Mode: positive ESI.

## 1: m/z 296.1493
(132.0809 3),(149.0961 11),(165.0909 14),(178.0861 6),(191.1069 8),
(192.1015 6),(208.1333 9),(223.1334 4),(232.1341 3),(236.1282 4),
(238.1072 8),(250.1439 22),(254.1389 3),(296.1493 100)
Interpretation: C15H22NO5+; most likely C15H21NO5 as [M+H]+. No structure assigned. Retention time: 0.6 min.
Peak formulas, by exact mass: 296.1493: precursor; 254.1389: C13H20NO4+ loss of C2H2O; 250.1439: C14H20NO3+ loss of CH2O2; 236.1282: C13H18NO3+ loss of C2H4O2; 232.1341: C14H18NO2+ loss of CH2O2 + H2O; 223.1334: C13H19O3+ loss of C2H3NO2; 208.1333: C12H18NO2+ loss of C3H4O3; 191.1069: C12H15O2+ loss of C3H7NO3; 178.0861: C10H12NO2+ loss of C5H10O3; 165.0909: C10H13O2+ loss of C5H9NO3; 149.0961: C10H13O+ loss of C5H9NO4; 132.0809: C9H10N+ loss of C6H12O5

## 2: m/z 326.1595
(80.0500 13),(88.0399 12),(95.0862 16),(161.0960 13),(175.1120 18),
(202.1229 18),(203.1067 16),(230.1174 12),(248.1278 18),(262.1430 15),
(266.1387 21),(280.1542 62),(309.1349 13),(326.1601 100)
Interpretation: C16H24NO6+; most likely C16H23NO6 as [M+H]+. No structure assigned. Class: Carboxylic acids and derivatives. Retention time: 0.6 min.
Peak formulas, by exact mass: 326.1601: precursor; 309.1349: C16H21O6+ loss of NH3; 266.1387: C14H20NO4+ loss of C2H4O2; 203.1067: C13H15O2+ loss of C3H9NO4; 202.1229: C13H16NO+ loss of C3H8O5; 175.1120: C12H15O+ loss of C4H9NO5; 161.0960: C11H13O+ loss of C5H11NO5; 95.0862: C7H11+; 88.0399: C3H6NO2+; 80.0500: C5H6N+

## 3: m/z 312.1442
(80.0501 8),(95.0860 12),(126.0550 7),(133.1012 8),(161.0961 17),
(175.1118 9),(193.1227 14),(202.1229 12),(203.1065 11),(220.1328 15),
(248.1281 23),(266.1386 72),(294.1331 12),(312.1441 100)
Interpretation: Tentatively Domoic acid, CC(=CC=CC(C)C(=O)O)C1CNC(C(=O)O)C1CC(=O)O (C15H21NO6, [M+H]+). Class: Carboxylic acids and derivatives. Retention time: 0.6 min.
Structure candidates for C15H21NO6 [M+H]+, most likely first: Domoic acid, CC(=CC=CC(C)C(=O)O)C1CNC(C(=O)O)C1CC(=O)O, p=0.50; not listed, p=0.50
Peak formulas, by exact mass: 312.1441: precursor; 248.1281: C14H18NO3+ loss of CH2O2 + H2O; 203.1065: C13H15O2+ loss of C2H7NO4; 202.1229: C13H16NO+ loss of C2H6O5; 193.1227: C12H17O2+ loss of C3H5NO4; 175.1118: C12H15O+ loss of C3H7NO5; 161.0961: C11H13O+ loss of C4H9NO5; 133.1012: C10H13+ loss of C5H9NO6; 126.0550: C6H8NO2+ loss of C9H14O4; 95.0860: C7H11+; 80.0501: C5H6N+

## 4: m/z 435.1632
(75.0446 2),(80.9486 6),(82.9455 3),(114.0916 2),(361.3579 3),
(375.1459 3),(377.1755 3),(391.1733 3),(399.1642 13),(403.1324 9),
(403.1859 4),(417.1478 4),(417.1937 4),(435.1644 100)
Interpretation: Low-mass fragments fit 114.0916 C6H12NO+, 75.0446 C3H7O2+. No confident formula. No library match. Retention time: 1.0 min.

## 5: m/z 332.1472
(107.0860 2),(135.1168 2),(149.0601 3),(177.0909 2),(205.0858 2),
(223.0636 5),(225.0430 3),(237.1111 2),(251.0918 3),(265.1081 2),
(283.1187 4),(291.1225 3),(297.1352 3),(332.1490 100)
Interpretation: Ion formula C16H23NNaO5+; adduct and structure open. Another ion of the same compound would help confirm this. Retention time: 1.0 min.
Peak formulas, by exact mass: 332.1490: precursor; 291.1225: C14H20NaO5+ loss of C2H3N; 265.1081: C14H17O5+ loss of C2H6NNa; 251.0918: C13H15O5+ loss of C3H8NNa; 237.1111: C11H18NaO4+ loss of C5H5NO; 205.0858: C12H13O3+ loss of C4H10NNaO2; 177.0909: C11H13O2+ loss of C5H10NNaO3; 149.0601: C9H9O2+ loss of C7H14NNaO3; 135.1168: C10H15+ loss of C6H8NNaO5; 107.0860: C8H11+

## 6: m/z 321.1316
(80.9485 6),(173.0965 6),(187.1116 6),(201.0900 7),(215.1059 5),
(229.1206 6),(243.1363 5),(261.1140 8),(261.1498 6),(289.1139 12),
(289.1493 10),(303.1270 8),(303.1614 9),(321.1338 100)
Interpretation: Ion formula probably C17H21O6+. Retention time: 1.0 min.

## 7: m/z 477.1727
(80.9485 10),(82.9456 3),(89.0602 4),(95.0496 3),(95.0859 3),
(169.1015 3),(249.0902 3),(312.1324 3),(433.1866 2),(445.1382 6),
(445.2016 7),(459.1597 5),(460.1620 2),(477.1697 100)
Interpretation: Low-mass fragments fit 169.1015 C13H13+, 95.0859 C7H11+, 95.0496 C6H7O+, 89.0602 C4H9O2+. Commonly read as 89.0602 (polyethylene glycol unit), though other structures fit. No confident formula. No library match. Retention time: 1.0 min.

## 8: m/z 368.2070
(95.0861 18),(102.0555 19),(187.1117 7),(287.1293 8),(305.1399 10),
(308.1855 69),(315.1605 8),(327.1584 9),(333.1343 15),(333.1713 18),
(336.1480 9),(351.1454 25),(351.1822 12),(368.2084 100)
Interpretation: C19H30NO6+; most likely C19H29NO6 as [M+H]+. No structure assigned. Retention time: 1.0 min.

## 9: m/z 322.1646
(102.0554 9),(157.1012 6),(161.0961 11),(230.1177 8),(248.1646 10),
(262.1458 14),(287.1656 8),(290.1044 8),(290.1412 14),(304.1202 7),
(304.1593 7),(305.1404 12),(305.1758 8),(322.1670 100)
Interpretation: Ion formula C17H24NO5+; adduct and structure open. Retention time: 1.0 min.
Peak formulas, by exact mass: 322.1670: precursor; 305.1404: C17H21O5+ loss of NH3; 248.1646: C15H22NO2+ loss of C2H2O3; 230.1177: C14H16NO2+ loss of C3H8O3; 161.0961: C11H13O+ loss of C6H11NO4; 157.1012: C12H13+ loss of C5H11NO5; 102.0554: C4H8NO2+

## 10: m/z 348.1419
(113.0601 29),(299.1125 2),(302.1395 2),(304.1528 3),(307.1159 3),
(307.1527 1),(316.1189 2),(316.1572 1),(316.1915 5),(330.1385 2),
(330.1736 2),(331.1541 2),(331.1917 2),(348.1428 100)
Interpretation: C16H23NNaO6+; most likely C16H23NO6 as [M+Na]+. No structure assigned. Retention time: 1.0 min.
Peak formulas, by exact mass: 348.1428: precursor; 307.1159: C14H20NaO6+ loss of C2H3N; 304.1528: C15H23NNaO4+ loss of CO2; 113.0601: C6H9O2+

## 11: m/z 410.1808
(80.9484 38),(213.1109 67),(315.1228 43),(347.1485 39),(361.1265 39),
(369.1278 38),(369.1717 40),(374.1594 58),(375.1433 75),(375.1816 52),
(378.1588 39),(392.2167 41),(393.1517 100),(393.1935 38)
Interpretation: No confident formula. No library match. Retention time: 1.1 min.

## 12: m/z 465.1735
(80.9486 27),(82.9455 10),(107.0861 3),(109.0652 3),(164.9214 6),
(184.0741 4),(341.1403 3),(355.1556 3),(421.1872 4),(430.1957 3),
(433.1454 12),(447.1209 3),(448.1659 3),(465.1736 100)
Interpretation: Low-mass fragments fit 109.0652 C7H9O+, 107.0861 C8H11+. No confident formula. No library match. Retention time: 1.1 min.

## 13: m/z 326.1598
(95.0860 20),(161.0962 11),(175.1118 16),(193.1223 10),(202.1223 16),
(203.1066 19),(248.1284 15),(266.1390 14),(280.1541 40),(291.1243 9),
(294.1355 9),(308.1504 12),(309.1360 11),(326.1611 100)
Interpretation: C16H24NO6+; most likely C16H23NO6 as [M+H]+. No structure assigned. Class: Carboxylic acids and derivatives. Retention time: 1.1 min.
Peak formulas, by exact mass: 326.1611: precursor; 308.1504: C16H22NO5+ loss of H2O; 294.1355: C15H20NO5+ loss of CH4O; 291.1243: C16H19O5+ loss of H2O + NH3; 266.1390: C14H20NO4+ loss of C2H4O2; 248.1284: C14H18NO3+ loss of C2H6O3; 203.1066: C13H15O2+ loss of C3H9NO4; 193.1223: C12H17O2+ loss of C4H7NO4; 175.1118: C12H15O+ loss of C4H9NO5; 161.0962: C11H13O+ loss of C5H11NO5; 95.0860: C7H11+

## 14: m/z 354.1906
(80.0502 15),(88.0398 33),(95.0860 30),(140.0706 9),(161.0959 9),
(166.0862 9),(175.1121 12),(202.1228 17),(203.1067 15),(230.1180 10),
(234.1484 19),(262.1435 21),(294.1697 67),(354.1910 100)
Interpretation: C18H28NO6+; most likely C18H27NO6 as [M+H]+. No structure assigned. Retention time: 1.3 min.
Structure candidates for C18H27NO6 [M+H]+, most likely first: COC(=O)CC1C(C(C)=CC=CC(C)C(=O)OC)CNC1C(=O)OC (in silico), p=0.14; not listed, p=0.86
Peak formulas, by exact mass: 354.1910: precursor; 203.1067: C13H15O2+ loss of C5H13NO4; 202.1228: C13H16NO+ loss of C5H12O5; 175.1121: C12H15O+ loss of C6H13NO5; 166.0862: C9H12NO2+ loss of C9H16O4; 161.0959: C11H13O+ loss of C7H15NO5; 140.0706: C7H10NO2+; 95.0860: C7H11+; 88.0398: C3H6NO2+; 80.0502: C5H6N+

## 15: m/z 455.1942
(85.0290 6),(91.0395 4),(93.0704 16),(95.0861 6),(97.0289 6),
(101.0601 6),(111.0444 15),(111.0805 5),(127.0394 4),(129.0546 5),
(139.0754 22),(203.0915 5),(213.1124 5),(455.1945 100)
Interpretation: Low-mass fragments fit 127.0394 C6H7O3+, 111.0805 C7H11O+, 111.0444 C6H7O2+, 101.0601 C5H9O2+, 97.0289 C5H5O2+, 95.0861 C7H11+, 93.0704 C7H9+, 91.0395 C3H7O3+, 85.0290 C4H5O2+. Formula candidates: C22H32ClN2O6+ (97% of fragment height). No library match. Retention time: 1.4 min.

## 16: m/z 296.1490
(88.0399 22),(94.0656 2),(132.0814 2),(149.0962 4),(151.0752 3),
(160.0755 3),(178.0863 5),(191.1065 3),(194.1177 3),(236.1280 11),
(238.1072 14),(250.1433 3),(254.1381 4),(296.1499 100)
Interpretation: C15H22NO5+; most likely C15H21NO5 as [M+H]+. No structure assigned. Retention time: 1.6 min.
Peak formulas, by exact mass: 296.1499: precursor; 194.1177: C11H16NO2+ loss of C4H6O3; 191.1065: C12H15O2+ loss of C3H7NO3; 178.0863: C10H12NO2+ loss of C5H10O3; 160.0755: C10H10NO+ loss of C5H12O4; 151.0752: C9H11O2+ loss of C6H11NO3; 149.0962: C10H13O+ loss of C5H9NO4; 132.0814: C9H10N+ loss of C6H12O5; 94.0656: C6H8N+; 88.0399: C3H6NO2+

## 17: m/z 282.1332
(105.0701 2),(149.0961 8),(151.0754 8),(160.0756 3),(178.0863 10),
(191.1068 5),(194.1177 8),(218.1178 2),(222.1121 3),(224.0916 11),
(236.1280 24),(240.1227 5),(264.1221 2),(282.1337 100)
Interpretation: C14H20NO5+; most likely C14H19NO5 as [M+H]+. No structure assigned. Retention time: 1.9 min.

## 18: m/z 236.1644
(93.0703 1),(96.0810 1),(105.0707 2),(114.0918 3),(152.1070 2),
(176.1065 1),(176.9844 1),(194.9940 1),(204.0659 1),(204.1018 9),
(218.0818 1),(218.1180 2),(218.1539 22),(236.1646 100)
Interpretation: Ion formula probably C14H22NO2+. The call may need more than this one scan. Retention time: 4.5 min.
Peak formulas, by exact mass: 236.1646: precursor; 218.1539: C14H20NO+ loss of H2O; 152.1070: C9H14NO+ loss of C5H8O; 114.0918: C6H12NO+ loss of C8H10O; 105.0707: C8H9+ loss of C6H13NO2; 96.0810: C6H10N+ loss of C8H12O2; 93.0703: C7H9+ loss of C7H13NO2

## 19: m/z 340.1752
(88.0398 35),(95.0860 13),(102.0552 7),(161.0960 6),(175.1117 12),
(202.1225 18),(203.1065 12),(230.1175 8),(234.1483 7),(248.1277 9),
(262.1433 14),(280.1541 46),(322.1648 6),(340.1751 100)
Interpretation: C17H26NO6+; most likely C17H25NO6 as [M+H]+. No structure assigned. Class: Carboxylic acids and derivatives. Retention time: 4.9 min.
Peak formulas, by exact mass: 340.1751: precursor; 230.1175: C14H16NO2+ loss of C3H10O4; 203.1065: C13H15O2+ loss of C4H11NO4; 202.1225: C13H16NO+ loss of C4H10O5; 175.1117: C12H15O+ loss of C5H11NO5; 161.0960: C11H13O+ loss of C6H13NO5; 102.0552: C4H8NO2+; 95.0860: C7H11+; 88.0398: C3H6NO2+

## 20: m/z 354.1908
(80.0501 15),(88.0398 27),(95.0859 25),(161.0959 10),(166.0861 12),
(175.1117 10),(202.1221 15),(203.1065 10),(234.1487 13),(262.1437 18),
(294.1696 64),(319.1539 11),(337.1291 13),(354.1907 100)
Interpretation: C18H28NO6+; most likely C18H27NO6 as [M+H]+. No structure assigned. Retention time: 4.9 min.

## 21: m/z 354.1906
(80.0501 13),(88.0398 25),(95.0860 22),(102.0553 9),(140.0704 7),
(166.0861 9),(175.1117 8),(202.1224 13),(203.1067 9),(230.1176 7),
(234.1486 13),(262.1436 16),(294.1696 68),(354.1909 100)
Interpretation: C18H28NO6+; most likely C18H27NO6 as [M+H]+. No structure assigned. Retention time: 5.5 min.

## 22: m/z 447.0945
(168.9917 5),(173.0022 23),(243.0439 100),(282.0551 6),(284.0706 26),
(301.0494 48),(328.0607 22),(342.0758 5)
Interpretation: Formula candidates: C12H24N4O10PS+ (97% of fragment height). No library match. Retention time: 5.7 min.

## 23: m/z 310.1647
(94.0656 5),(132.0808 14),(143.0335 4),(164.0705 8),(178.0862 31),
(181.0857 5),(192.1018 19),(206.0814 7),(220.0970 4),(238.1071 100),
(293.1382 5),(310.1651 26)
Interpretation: Ion formula probably C16H24NO5+. Retention time: 5.8 min.

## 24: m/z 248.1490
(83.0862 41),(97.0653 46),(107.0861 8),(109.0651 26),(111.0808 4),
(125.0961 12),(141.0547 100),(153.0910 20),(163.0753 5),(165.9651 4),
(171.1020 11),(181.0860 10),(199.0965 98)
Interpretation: C11H22NO5+; most likely C11H18O5 as [M+NH4]+. No structure assigned. Retention time: 6.0 min.
Peak formulas, by exact mass: 199.0965: C10H15O4+ loss of CH7NO; 181.0860: C10H13O3+ loss of CH9NO2; 171.1020: C9H15O3+ loss of C2H7NO2; 163.0753: C10H11O2+ loss of CH11NO3; 153.0910: C9H13O2+ loss of C2H9NO3; 125.0961: C8H13O+ loss of C3H9NO4; 111.0808: C7H11O+ loss of C4H11NO4; 109.0651: C7H9O+ loss of C4H13NO4; 107.0861: C8H11+ loss of C3H11NO5; 97.0653: C6H9O+ loss of C5H13NO4; 83.0862: C6H11+ loss of C5H11NO5

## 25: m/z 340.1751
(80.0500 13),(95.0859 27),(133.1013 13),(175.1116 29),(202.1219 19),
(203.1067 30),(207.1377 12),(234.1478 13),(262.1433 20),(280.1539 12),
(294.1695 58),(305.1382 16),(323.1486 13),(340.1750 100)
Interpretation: Ion formula C17H26NO6+; adduct and structure open. Retention time: 6.0 min.

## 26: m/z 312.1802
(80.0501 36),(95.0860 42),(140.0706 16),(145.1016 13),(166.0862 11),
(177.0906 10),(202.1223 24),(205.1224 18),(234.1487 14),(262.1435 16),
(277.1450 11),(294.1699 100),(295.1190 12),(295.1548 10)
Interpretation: Ion formula probably C16H26NO5+. Another ion of the same compound would help confirm this. Retention time: 6.4 min.

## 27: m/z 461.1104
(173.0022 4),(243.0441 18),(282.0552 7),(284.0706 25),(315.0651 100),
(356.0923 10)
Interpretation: Formula candidates: C13H26N4O10PS+ (100% of fragment height). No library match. Retention time: 6.6 min.

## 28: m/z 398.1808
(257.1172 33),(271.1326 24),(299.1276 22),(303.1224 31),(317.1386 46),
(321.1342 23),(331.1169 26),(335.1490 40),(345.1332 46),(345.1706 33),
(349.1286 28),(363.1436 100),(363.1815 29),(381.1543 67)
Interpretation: C19H28NO8+; most likely C19H24O8 as [M+NH4]+. No structure assigned. Retention time: 6.7 min.

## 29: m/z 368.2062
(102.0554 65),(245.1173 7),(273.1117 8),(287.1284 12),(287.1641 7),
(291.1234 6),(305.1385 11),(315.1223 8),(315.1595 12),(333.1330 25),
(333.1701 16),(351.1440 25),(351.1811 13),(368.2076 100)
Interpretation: Mass differences fit NH3 to 351.1811, H2O + NH3 to 333.1701. Low-mass fragments fit 102.0554 C4H8NO2+. No confident formula. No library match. Retention time: 6.8 min.

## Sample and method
Source given for the study: environmental samples
Acquired on: Q Exactive
Preparation in this study: Solid-phase extracted (PPL) seawater DOM; native spray infusion with or without metal mix (Fe) addition; Q Exactive.
Treatment: metal mix added
Setting: California Current Ecosystem surface seawater
Material: surface seawater DOM (PPL extract)
Method: native electrospray, Q Exactive
Project: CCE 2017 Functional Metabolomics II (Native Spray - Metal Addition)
